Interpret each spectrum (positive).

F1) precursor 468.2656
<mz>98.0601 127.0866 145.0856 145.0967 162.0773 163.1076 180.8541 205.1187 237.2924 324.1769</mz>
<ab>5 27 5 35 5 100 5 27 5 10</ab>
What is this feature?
[M+H]+ of C18H37N5O9, probably Tobramycin, NCC1OC(OC2C(N)CC(N)C(OC3OC(CO)C(O)C(N)C3O)C2O)C(N)CC1O. Likely class: Organooxygen compounds. (p = 0.87). tR 276 s.
Candidates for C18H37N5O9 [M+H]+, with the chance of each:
Tobramycin, NCC1OC(OC2C(N)CC(N)C(OC3OC(CO)C(O)C(N)C3O)C2O)C(N)CC1O (87%)
not listed (13%)

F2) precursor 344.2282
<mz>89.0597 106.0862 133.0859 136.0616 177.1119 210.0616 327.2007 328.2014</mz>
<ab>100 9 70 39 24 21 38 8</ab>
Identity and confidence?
Neutral losses: NH3 to 327.2007. Tentatively heptaethylene glycol, OCCOCCOCCOCCOCCOCCOCCO (C14H30O8, [M+NH4]+). Likely class: Organooxygen compounds. (p = 0.64). tR 161 s.
Candidates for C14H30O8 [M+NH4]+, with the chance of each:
heptaethylene glycol, OCCOCCOCCOCCOCCOCCOCCO (64%)
not listed (36%)

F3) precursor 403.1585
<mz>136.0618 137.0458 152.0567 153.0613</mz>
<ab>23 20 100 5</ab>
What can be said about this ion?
Fragments with one fitting formula: 137.0458 C5H5N4O+, 136.0618 C5H6N5+. Possible markers: 136.0618 (protonated adenine). No formula scored well. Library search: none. tR 159 s.

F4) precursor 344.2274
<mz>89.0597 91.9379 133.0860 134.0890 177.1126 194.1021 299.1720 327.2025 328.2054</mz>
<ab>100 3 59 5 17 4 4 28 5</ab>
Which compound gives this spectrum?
Tentatively heptaethylene glycol, OCCOCCOCCOCCOCCOCCOCCO (C14H30O8, [M+NH4]+). Likely class: Organooxygen compounds. (p = 0.66). tR 176 s.
Candidates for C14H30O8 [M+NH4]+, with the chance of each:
heptaethylene glycol, OCCOCCOCCOCCOCCOCCOCCO (66%)
not listed (34%)

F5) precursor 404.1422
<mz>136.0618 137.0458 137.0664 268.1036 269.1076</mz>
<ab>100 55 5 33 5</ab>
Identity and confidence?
Fragments with one fitting formula: 137.0458 C5H5N4O+, 136.0618 C5H6N5+. Possible markers: 136.0618 (protonated adenine). Candidate ion formulas, none certain: C15H26N5O4S2+, score 0.27; C15H18N9O5+, score 0.14. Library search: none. tR 132 s.

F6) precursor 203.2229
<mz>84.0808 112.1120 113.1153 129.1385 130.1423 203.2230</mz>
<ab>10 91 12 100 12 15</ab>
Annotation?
[M+H]+ of C10H26N4: Spermine, NCCCNCCCCNCCCN, or an isomer much like it. tR 262 s.

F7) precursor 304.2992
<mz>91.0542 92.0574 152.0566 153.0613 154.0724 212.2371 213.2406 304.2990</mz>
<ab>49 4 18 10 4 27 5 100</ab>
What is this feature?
Likely Benzododecinium, CCCCCCCCCCCC[N+](C)(C)Cc1ccccc1 or a close isomer (C21H38N, [M]+). Likely class: Benzene and substituted derivatives. (p = 0.87). tR 192 s.
Candidates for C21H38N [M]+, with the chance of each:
Benzododecinium, CCCCCCCCCCCC[N+](C)(C)Cc1ccccc1 (87%)
not listed (13%)

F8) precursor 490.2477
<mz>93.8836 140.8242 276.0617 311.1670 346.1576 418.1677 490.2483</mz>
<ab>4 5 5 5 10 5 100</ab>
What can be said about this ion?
Ion formula probably C18H37N5NaO9+. Another ion of the same compound would help confirm this. tR 274 s.

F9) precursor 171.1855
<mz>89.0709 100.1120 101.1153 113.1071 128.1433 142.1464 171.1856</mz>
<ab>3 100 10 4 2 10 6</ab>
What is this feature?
C10H23N2+; most likely C10H22N2 as [M+H]+. No structure assigned. (p = 0.88). tR 308 s.

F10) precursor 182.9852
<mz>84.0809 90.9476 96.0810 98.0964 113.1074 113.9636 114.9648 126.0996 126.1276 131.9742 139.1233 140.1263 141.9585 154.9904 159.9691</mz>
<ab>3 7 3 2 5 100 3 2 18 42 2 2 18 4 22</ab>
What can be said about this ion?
Likely inorganic or metal-containing ion. (p = 0.80). tR 229 s.

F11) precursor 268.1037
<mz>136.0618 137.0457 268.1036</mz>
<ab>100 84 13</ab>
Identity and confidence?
Neutral losses: C5H8O4 to 136.0618. Likely Adenosine, Nc1ncnc2c1ncn2C1OC(CO)C(O)C1O or a close isomer (C10H13N5O4, [M+H]+). Likely class: Purine nucleosides. (p = 0.79). tR 146 s.
Candidates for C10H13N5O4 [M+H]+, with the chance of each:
Adenosine, Nc1ncnc2c1ncn2C1OC(CO)C(O)C1O (48%)
2-(6-aminopurin-9-yl)oxane-3,4,5-triol, Nc1ncnc2c1ncn2C1OCC(O)C(O)C1O (5%)
2-(hydroxymethyl)-5-(2-imino-1H-purin-9-yl)oxolane-3,4-diol, N=c1nc2c(c[nH]1)ncn2C1OC(CO)C(O)C1O (5%)
2-(6-aminopurin-9-yl)-5-methoxyoxolane-3,4-diol, COC1OC(n2cnc3c(N)ncnc32)C(O)C1O (3%)
not listed (39%)

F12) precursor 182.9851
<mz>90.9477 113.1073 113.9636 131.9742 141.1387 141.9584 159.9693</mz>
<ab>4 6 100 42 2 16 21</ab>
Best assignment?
Likely inorganic or metal-containing ion. (p = 0.80). tR 244 s.

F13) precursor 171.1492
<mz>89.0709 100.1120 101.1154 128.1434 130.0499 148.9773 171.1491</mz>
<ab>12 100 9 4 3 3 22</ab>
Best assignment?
C9H19N2O+; most likely C9H18N2O as [M+H]+. No structure assigned. (p = 0.84). tR 236 s.
Candidates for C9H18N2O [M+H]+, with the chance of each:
2-amino-N-cyclohexylpropanamide, CC(N)C(=O)NC1CCCCC1 (11%)
1-Cyclohexyl-3-ethylurea, CCNC(=O)NC1CCCCC1 (11%)
not listed (78%)

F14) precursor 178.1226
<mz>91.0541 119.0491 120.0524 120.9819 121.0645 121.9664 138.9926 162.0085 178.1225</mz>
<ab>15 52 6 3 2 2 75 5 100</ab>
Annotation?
Neutral losses: C3H9N to 119.0491. Ion formula C11H16NO+; adduct and structure open. tR 253 s.

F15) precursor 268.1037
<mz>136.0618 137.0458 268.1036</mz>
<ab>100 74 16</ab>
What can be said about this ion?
Neutral losses: C5H8O4 to 136.0618. Tentatively Adenosine, Nc1ncnc2c1ncn2C1OC(CO)C(O)C1O or a related isomer (C10H13N5O4, [M+H]+). Likely class: Purine nucleosides. (p = 0.53). tR 131 s.
Candidates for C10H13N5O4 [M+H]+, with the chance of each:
Adenosine, Nc1ncnc2c1ncn2C1OC(CO)C(O)C1O (41%)
2-(6-aminopurin-9-yl)-5-methoxyoxolane-3,4-diol, COC1OC(n2cnc3c(N)ncnc32)C(O)C1O (16%)
2-(hydroxymethyl)-5-(2-imino-1H-purin-9-yl)oxolane-3,4-diol, N=c1nc2c(c[nH]1)ncn2C1OC(CO)C(O)C1O (4%)
not listed (39%)

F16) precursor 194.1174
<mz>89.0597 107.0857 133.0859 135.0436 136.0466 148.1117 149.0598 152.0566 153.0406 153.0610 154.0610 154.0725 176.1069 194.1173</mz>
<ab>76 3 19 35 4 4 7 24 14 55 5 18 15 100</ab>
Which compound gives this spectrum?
Neutral losses: H2O to 176.1069, C3H9N to 135.0436. Ion formula C11H16NO2+; adduct and structure open. tR 190 s.

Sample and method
Sample origin: Homo sapiens
MS platform: Q Exactive
Study design: Sputum methanol extracts from cystic fibrosis patients treated with tobramycin were analysed by HILIC LC-MS/MS to detect tobramycin and its metabolites. Some patients had Aspergillus reads in oxygen experiments and others did not. Each patient has five replicate injections.
This injection: extract: methanol, then water/methanol 4:1; clinical group: cystic fibrosis; material: sputum; method: HILIC positive DDA Q Exactive; treatment: tobramycin
Title: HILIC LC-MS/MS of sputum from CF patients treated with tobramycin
